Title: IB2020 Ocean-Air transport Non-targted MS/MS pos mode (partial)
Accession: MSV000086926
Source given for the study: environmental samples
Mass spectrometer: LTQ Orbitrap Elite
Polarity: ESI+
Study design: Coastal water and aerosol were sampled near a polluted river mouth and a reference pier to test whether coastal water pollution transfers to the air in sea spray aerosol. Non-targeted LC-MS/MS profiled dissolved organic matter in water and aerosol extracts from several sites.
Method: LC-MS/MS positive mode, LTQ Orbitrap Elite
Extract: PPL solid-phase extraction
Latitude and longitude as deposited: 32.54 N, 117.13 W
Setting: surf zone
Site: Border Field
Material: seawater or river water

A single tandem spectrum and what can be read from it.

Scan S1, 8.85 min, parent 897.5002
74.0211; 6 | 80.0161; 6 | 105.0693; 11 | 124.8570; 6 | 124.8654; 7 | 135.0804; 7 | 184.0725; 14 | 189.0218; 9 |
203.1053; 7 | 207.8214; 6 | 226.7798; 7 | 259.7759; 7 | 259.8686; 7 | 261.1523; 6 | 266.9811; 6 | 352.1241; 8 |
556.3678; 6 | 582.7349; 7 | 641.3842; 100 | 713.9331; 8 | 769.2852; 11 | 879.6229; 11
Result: Low-mass fragments fit 135.0804 C9H11O+, 105.0693 C8H9+.
